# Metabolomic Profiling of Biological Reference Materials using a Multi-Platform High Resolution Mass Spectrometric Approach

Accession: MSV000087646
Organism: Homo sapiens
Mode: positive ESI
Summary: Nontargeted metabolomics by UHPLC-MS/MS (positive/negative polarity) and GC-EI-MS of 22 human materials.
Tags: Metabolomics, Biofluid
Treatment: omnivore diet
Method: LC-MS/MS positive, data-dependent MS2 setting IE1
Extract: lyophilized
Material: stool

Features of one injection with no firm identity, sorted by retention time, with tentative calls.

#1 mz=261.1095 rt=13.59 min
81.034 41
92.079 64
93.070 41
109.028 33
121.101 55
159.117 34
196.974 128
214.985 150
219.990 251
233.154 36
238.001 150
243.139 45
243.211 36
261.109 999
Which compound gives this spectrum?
Best ion formula, uncertain: C13H18NaO4+. This scan alone may not settle the call.

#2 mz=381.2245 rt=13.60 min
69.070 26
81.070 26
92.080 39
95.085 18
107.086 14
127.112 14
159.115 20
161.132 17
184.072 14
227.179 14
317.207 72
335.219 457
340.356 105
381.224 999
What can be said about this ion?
Best ion formula, uncertain: C19H34NaO6+. Estimated probability 0.79.
Peak assignments: 381.224: C19H34NaO6+ precursor; 335.219: C18H32NaO4+ loss of CH2O2; 317.207: C18H30NaO3+ loss of CH2O2 + H2O; 95.085: C7H11+; 81.070: C6H9+; 69.070: C5H9+

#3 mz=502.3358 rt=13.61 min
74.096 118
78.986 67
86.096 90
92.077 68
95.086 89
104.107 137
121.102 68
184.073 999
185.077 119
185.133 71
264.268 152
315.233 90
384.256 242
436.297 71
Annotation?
By mass alone: 121.102 C9H13+, 104.107 C5H14NO+, 95.086 C7H11+, 86.096 C5H12N+, 74.096 C4H12N+. No formula scored well. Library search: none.

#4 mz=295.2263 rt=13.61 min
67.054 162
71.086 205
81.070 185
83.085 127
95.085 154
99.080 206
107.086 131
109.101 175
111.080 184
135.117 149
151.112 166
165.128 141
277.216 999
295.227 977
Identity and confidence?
C18H31O3+; most likely C18H30O3 as [M+H]+. No structure assigned. Likely class: Fatty Acyls. Estimated probability 0.95.
Peak assignments: 295.227: C18H31O3+ precursor; 277.216: C18H29O2+ loss of H2O; 165.128: C11H17O+; 151.112: C10H15O+; 135.117: C10H15+; 111.080: C7H11O+; 109.101: C8H13+; 107.086: C8H11+; 99.080: C6H11O+; 95.085: C7H11+; 83.085: C6H11+; 81.070: C6H9+; 71.086: C5H11+; 67.054: C5H7+

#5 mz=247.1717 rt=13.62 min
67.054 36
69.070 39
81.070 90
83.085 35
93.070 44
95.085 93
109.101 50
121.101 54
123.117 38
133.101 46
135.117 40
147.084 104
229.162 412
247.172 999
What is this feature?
Neutral losses: H2O to 229.162. Candidate ion formulas, none certain: C13H27O2S+ (89% of fragment height). If right, neutral C13H26O2S, [M+H]+. Assuming C13H27O2S+: fragments: 229.162 C13H25OS+, 147.084 C7H15OS+, 135.117 C10H15+, 133.101 C10H13+, 123.117 C9H15+, 121.101 C9H13+, 109.101 C8H13+, 95.085 C7H11+, 93.070 C7H9+, 83.085 C6H11+, 81.070 C6H9+, 69.070 C5H9+, 67.054 C5H7+. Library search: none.

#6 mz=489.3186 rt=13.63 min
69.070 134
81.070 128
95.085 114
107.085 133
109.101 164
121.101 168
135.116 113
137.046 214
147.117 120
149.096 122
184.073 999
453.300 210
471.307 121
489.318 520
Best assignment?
Neutral losses: H2O to 471.307. By mass alone: 149.096 C10H13O+, 147.117 C11H15+, 137.046 C5H5N4O+, 135.116 C10H15+, 121.101 C9H13+, 109.101 C8H13+, 107.085 C8H11+, 95.085 C7H11+, 81.070 C6H9+, 69.070 C5H9+. No formula scored well. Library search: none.

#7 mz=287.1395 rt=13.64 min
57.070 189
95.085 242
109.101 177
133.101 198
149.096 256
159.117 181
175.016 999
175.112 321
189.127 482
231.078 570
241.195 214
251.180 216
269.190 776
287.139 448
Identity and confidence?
C14H24O4P+; most likely C14H23O4P as [M+H]+. No structure assigned. This scan alone may not settle the call. Estimated probability 0.78.
Ranked candidates for C14H23O4P [M+H]+: 0.27 (2,4-ditert-butylphenyl) dihydrogen phosphate, CC(C)(C)c1ccc(OP(=O)(O)O)c(C(C)(C)C)c1; 0.14 (3,5-ditert-butylphenyl) dihydrogen phosphate, CC(C)(C)c1cc(OP(=O)(O)O)cc(C(C)(C)C)c1; 0.59 something else
Peak assignments: 287.139: C14H24O4P+ precursor; 231.078: C10H16O4P+ loss of C4H8; 189.127: C13H17O+ loss of CH7O3P; 175.112: C12H15O+; 175.016: C6H8O4P+; 159.117: C12H15+; 149.096: C10H13O+; 133.101: C10H13+; 109.101: C8H13+; 95.085: C7H11+; 57.070: C4H9+

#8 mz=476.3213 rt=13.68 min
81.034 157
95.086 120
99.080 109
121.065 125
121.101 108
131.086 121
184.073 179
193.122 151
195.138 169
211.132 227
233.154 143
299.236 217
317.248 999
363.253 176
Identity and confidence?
Candidate ion formulas, none certain: C24H46NO8+ (96% of fragment height). Assuming C24H46NO8+: assigned ions: 363.253 C22H35O4+, 317.248 C21H33O2+, 299.236 C21H31O+, 233.154 C15H21O2+, 211.132 C12H19O3+, 195.138 C12H19O2+, 193.122 C12H17O2+, 131.086 C10H11+, 121.101 C9H13+, 121.065 C8H9O+, 99.080 C6H11O+, 95.086 C7H11+, 81.034 C5H5O+. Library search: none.

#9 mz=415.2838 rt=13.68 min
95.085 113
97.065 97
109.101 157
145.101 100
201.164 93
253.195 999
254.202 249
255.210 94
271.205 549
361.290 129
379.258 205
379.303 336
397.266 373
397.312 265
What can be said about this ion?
Best ion formula, uncertain: C26H39O4+. Estimated probability 0.63.
Peak assignments: 271.205: C19H27O+; 255.210: C19H27+; 254.202: C19H26+•; 253.195: C19H25+; 201.164: C15H21+; 145.101: C11H13+; 109.101: C8H13+; 97.065: C6H9O+; 95.085: C7H11+

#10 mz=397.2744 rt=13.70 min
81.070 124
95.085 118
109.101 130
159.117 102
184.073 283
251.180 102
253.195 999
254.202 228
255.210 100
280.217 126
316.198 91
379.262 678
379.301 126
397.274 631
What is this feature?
Best ion formula, uncertain: C26H37O3+. Estimated probability 0.70.
Peak assignments: 397.274: C26H37O3+ precursor; 379.262: C26H35O2+ loss of H2O; 254.202: C19H26+•; 253.195: C19H25+; 251.180: C19H23+; 159.117: C12H15+; 109.101: C8H13+; 95.085: C7H11+; 81.070: C6H9+

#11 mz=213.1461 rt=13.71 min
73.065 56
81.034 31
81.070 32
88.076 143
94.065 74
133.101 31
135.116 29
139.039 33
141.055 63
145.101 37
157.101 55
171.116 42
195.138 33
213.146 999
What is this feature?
By mass alone: 135.116 C10H15+, 73.065 C4H9O+. No formula scored well. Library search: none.

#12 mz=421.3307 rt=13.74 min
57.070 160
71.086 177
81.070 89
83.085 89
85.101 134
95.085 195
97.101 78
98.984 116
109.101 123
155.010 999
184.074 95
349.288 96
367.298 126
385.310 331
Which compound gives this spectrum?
Ion formula C26H45O4+; adduct and structure open. Likely class: Steroids and steroid derivatives. This scan alone may not settle the call. Estimated probability 0.91.
Peak assignments: 385.310: C26H41O2+ loss of 2 H2O; 367.298: C26H39O+ loss of 3 H2O; 349.288: C26H37+ loss of H8O4; 109.101: C8H13+; 97.101: C7H13+; 95.085: C7H11+; 85.101: C6H13+; 83.085: C6H11+; 81.070: C6H9+; 71.086: C5H11+; 57.070: C4H9+

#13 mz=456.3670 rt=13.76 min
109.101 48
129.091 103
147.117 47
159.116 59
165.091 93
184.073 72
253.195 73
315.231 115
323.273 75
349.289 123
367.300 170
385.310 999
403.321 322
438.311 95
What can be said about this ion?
Likely CC(CCC(O)CCO)C1CCC2C3C(O)CC4CC(O)CCC4(C)C3CC(O)C12C or a close isomer (C26H46O5, [M+NH4]+). Likely class: Steroids and steroid derivatives. Estimated probability 0.84.
Ranked candidates for C26H46O5 [M+NH4]+: 0.25 CC(O)C(O)CCC(C)C1CCC2C3C(O)CC4CC(O)CCC4(C)C3CC(O)C12C; 0.22 CC(CCC(O)CCO)C1CCC2C3C(O)CC4CC(O)CCC4(C)C3CC(O)C12C; 0.03 CC(CC(O)CCCO)C1CCC2C3C(O)CC4CC(O)CCC4(C)C3CC(O)C12C; 0.50 something else
Peak assignments: 403.321: C26H43O3+ loss of 2 H2O + NH3; 385.310: C26H41O2+ loss of H9NO3; 367.300: C26H39O+ loss of H11NO4; 323.273: C24H35+; 165.091: C10H13O2+; 159.116: C12H15+; 147.117: C11H15+; 129.091: C7H13O2+; 109.101: C8H13+

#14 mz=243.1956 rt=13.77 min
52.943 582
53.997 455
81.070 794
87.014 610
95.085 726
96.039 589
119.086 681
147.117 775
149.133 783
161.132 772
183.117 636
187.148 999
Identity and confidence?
Best ion formula, uncertain: C14H27O3+. Another ion of the same compound would help confirm this. Estimated probability 0.77.
Peak assignments: 161.132: C12H17+ loss of C2H10O3; 149.133: C11H17+ loss of C3H10O3; 147.117: C11H15+ loss of C3H12O3; 119.086: C9H11+; 95.085: C7H11+; 81.070: C6H9+

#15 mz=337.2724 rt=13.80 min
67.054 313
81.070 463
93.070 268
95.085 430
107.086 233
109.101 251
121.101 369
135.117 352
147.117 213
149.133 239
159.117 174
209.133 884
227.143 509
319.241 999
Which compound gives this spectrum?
Ion formula C21H37O3+; adduct and structure open. Possibly formed in the source. Estimated probability 0.97.
Peak assignments: 159.117: C12H15+; 149.133: C11H17+; 147.117: C11H15+; 135.117: C10H15+; 121.101: C9H13+; 109.101: C8H13+; 107.086: C8H11+; 95.085: C7H11+; 93.070: C7H9+; 81.070: C6H9+; 67.054: C5H7+

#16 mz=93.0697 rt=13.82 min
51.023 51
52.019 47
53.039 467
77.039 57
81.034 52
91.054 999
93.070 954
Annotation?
Ion formula C7H9+; adduct and structure open.

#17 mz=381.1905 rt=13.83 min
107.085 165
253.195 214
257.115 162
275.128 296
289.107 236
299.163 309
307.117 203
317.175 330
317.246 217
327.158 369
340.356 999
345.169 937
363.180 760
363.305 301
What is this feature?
Ion formula C20H29O7+; adduct and structure open. Estimated probability 0.96.
Peak assignments: 363.180: C20H27O6+ loss of H2O; 345.169: C20H25O5+ loss of 2 H2O; 327.158: C20H23O4+ loss of 3 H2O; 317.175: C19H25O4+ loss of CH2O2 + H2O; 307.117: C16H19O6+ loss of C4H10O; 275.128: C16H19O4+; 107.085: C8H11+

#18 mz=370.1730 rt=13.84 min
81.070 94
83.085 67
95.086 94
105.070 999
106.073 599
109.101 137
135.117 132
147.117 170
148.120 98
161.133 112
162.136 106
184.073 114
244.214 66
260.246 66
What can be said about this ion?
Ion formula C22H25O5+; adduct and structure open. What was isolated is the M+1 isotope of that ion. Estimated probability 0.92.

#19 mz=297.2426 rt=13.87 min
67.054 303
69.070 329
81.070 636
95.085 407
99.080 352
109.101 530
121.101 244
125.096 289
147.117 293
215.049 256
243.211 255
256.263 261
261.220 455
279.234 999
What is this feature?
Ion formula C18H33O3+; adduct and structure open. Likely class: Fatty Acyls. Estimated probability 1.00.
Peak assignments: 261.220: C18H29O+ loss of 2 H2O; 243.211: C18H27+ loss of 3 H2O; 147.117: C11H15+; 125.096: C8H13O+; 121.101: C9H13+; 109.101: C8H13+; 99.080: C6H11O+; 95.085: C7H11+; 81.070: C6H9+; 69.070: C5H9+; 67.054: C5H7+

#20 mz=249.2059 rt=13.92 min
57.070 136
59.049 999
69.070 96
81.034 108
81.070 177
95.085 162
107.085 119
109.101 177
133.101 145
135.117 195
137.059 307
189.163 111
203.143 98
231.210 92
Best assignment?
C13H29O4+; most likely C13H28O4 as [M+H]+. No structure assigned. Estimated probability 0.79.
Peak assignments: 135.117: C10H15+; 133.101: C10H13+; 109.101: C8H13+; 107.085: C8H11+; 95.085: C7H11+; 81.070: C6H9+; 81.034: C5H5O+; 69.070: C5H9+; 59.049: C3H7O+; 57.070: C4H9+

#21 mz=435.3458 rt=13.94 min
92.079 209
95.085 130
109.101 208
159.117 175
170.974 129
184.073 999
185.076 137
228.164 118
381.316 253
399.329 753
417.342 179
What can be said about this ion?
By mass alone: 159.117 C12H15+, 109.101 C8H13+, 95.085 C7H11+. No formula scored well. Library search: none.

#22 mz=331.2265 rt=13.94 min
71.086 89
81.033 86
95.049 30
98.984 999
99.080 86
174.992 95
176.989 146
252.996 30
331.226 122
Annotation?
Ion formula C21H31O3+; adduct and structure open. This scan alone may not settle the call. Some main peaks are unassigned, so the spectrum may be mixed.

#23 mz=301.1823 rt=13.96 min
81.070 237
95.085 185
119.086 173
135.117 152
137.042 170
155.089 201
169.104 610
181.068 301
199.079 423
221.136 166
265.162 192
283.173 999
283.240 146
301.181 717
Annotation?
Neutral losses: H2O to 283.173, 2 H2O to 265.162. Candidate ion formulas, none certain: C16H29O3S+ (86% of fragment height). Assuming C16H29O3S+: main product ions: 283.173 C16H27O2S+, 265.162 C16H25OS+, 199.079 C10H15O2S+, 169.104 C10H17S+, 155.089 C9H15S+, 137.042 C8H9S+, 135.117 C10H15+, 119.086 C9H11+, 95.085 C7H11+, 81.070 C6H9+. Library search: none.

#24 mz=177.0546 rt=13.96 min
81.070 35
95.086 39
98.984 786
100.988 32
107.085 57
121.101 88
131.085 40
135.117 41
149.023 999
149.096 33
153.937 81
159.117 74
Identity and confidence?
C10H9O3+; most likely C10H8O3 as [M+H]+. No structure assigned. Estimated probability 0.74.
Ranked candidates: 0.16 Monoethyl phthalate, CCOC(=O)c1ccccc1C(=O)O as [M+H-H2O]+; 0.09 5-methoxy-3-methylidene-1-benzofuran-2-one, C=C1C(=O)Oc2ccc(OC)cc21 as [M+H]+; 0.07 1a-methyl-7aH-oxireno[2,3-b]chromen-7-one, CC12Oc3ccccc3C(=O)C1O2 as [M+H]+; 0.68 something else
Peak assignments: 149.023: C8H5O3+ loss of C2H4

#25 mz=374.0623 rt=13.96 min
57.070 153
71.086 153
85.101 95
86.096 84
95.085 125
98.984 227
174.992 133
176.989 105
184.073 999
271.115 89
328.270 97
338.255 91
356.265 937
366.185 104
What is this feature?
By mass alone: 95.085 C7H11+, 86.096 C5H12N+, 85.101 C6H13+, 71.086 C5H11+, 57.070 C4H9+. No formula scored well. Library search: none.

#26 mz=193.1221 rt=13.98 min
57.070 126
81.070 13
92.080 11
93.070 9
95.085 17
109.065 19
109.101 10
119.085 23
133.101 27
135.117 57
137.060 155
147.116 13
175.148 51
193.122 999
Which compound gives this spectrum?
C12H17O2+; most likely C12H16O2 as [M+H]+. No structure assigned. Estimated probability 0.72.
Peak assignments: 193.122: C12H17O2+ precursor; 147.116: C11H15+ loss of CH2O2; 137.060: C8H9O2+ loss of C4H8; 135.117: C10H15+ loss of C2H2O2; 133.101: C10H13+ loss of C2H4O2; 119.085: C9H11+ loss of C3H6O2; 109.101: C8H13+ loss of C4H4O2; 109.065: C7H9O+ loss of C5H8O; 95.085: C7H11+ loss of C5H6O2; 93.070: C7H9+; 81.070: C6H9+; 57.070: C4H9+

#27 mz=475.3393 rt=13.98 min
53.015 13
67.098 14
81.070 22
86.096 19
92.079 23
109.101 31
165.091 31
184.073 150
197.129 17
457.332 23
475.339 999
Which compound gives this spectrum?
By mass alone: 165.091 C10H13O2+, 109.101 C8H13+, 86.096 C5H12N+, 81.070 C6H9+. No formula scored well. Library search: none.

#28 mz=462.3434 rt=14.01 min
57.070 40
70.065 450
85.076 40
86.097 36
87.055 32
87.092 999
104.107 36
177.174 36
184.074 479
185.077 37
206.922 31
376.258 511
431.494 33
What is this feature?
By mass alone: 87.092 C4H11N2+, 70.065 C4H8N+. Commonly read as 70.065 (proline immonium), though other structures fit. No formula scored well. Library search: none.

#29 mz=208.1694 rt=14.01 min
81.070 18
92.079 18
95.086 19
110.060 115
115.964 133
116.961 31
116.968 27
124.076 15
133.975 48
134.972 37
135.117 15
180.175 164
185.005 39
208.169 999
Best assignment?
Best ion formula, uncertain: C13H22NO+.
